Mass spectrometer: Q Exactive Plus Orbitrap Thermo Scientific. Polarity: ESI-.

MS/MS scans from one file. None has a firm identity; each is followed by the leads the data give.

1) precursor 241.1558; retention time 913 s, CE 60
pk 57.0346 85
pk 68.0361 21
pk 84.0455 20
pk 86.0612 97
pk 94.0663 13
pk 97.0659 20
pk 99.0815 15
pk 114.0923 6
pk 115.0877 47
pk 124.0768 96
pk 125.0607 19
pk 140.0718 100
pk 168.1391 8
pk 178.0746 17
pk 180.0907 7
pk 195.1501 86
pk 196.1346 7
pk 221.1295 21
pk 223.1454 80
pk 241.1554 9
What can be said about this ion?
Ion formula probably C12H21N2O3-. Confidence 0.79.
Peaks: 57.0346: C3H5O-; 84.0455: C4H6NO-; 86.0612: C4H8NO-; 94.0663: C6H8N-; 97.0659: C6H9O-; 99.0815: C6H11O-; 114.0923: C6H12NO-; 115.0877: C5H11N2O-; 124.0768: C7H10NO-; 125.0607: C7H9O2-; 140.0718: C7H10NO2-; 168.1391: C10H18NO- loss of C2H3NO2; 195.1501: C11H19N2O- loss of CH2O2; 196.1346: C11H18NO2- loss of CH3NO; 223.1454: C12H19N2O2- loss of H2O; 241.1554: C12H21N2O3- (precursor)

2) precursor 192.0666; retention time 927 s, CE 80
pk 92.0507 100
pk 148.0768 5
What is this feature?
Ion C10H10NO3-, likely [M-H]- of C10H11NO3; structure open. Confidence 0.98.
Peaks: 92.0507: C6H6N-; 148.0768: C9H10NO- loss of CO2
Candidates for C10H11NO3 [M-H]-, with the chance of each: 4-Anilino-4-oxobutanoic acid, O=C(O)CCC(=O)Nc1ccccc1: 37%; Methyl 2-Acetamidobenzoate, COC(=O)c1ccccc1NC(C)=O: 6%; CCN(C=O)c1ccccc1C(=O)O (in silico): 5%; none of these: 52%

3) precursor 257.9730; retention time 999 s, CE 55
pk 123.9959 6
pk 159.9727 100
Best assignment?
Ion C10H6Cl2NO3-, likely [M-H]- of C10H7Cl2NO3; structure open. Confidence 0.88.
Peaks: 123.9959: C6H3ClN-; 159.9727: C6H4Cl2N- loss of C4H2O3
Candidates for C10H7Cl2NO3 [M-H]-, with the chance of each: 4-(2,5-dichloroanilino)-4-oxobut-2-enoic acid, O=C(O)C=CC(=O)Nc1cc(Cl)ccc1Cl: 28%; 4-(2,6-dichloroanilino)-4-oxobut-2-enoic acid, O=C(O)C=CC(=O)Nc1c(Cl)cccc1Cl: 3%; none of these: 69%

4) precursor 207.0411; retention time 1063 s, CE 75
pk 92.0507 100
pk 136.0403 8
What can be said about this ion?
Ion C9H7N2O4-, likely [M-H]- of C9H8N2O4; structure open. Confidence 0.92.
Peaks: 92.0507: C6H6N-; 136.0403: C7H6NO2- loss of C2HNO2
Candidates for C9H8N2O4 [M-H]-, with the chance of each: 4-[[(2E)-2-hydroxyiminoacetyl]amino]benzoic acid, O=C(C=NO)Nc1ccc(C(=O)O)cc1: 14%; none of these: 86%

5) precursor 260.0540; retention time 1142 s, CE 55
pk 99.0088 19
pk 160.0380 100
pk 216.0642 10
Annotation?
Ion C11H9F3NO3-, likely [M-H]- of C11H10F3NO3; structure open. Confidence 0.83.
Peaks: 99.0088: C4H3O3-; 160.0380: C7H5F3N-; 216.0642: C10H9F3NO- loss of CO2
Candidates for C11H10F3NO3 [M-H]-, with the chance of each: 4-oxo-4-[3-(trifluoromethyl)anilino]butanoic acid, O=C(O)CCC(=O)Nc1cccc(C(F)(F)F)c1: 47%; 4-oxo-4-[4-(trifluoromethyl)anilino]butanoic acid, O=C(O)CCC(=O)Nc1ccc(C(F)(F)F)cc1: 8%; none of these: 45%

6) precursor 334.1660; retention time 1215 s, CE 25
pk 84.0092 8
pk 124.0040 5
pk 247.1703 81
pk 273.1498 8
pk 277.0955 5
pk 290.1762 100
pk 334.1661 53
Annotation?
Ion formula probably C18H24NO5-. Confidence 0.89.
Peaks: 84.0092: C3H2NO2-; 247.1703: C16H23O2- loss of C2HNO3; 273.1498: C17H21O3- loss of CH3NO2; 290.1762: C17H24NO3- loss of CO2; 334.1661: C18H24NO5- (precursor)

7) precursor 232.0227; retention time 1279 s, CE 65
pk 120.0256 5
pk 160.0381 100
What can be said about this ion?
Ion C9H5F3NO3-, likely [M-H]- of C9H6F3NO3; structure open. Confidence 0.81.
Peaks: 120.0256: C7H3FN-; 160.0381: C7H5F3N- loss of C2O3
Candidates for C9H6F3NO3 [M-H]-, with the chance of each: 2-oxo-2-[3-(trifluoromethyl)anilino]acetic acid, O=C(O)C(=O)Nc1cccc(C(F)(F)F)c1: 48%; 2-oxo-2-[2-(trifluoromethyl)anilino]acetic acid, O=C(O)C(=O)Nc1ccccc1C(F)(F)F: 5%; 2-oxo-2-[4-(trifluoromethyl)anilino]acetic acid, O=C(O)C(=O)Nc1ccc(C(F)(F)F)cc1 (in silico): 3%; none of these: 44%
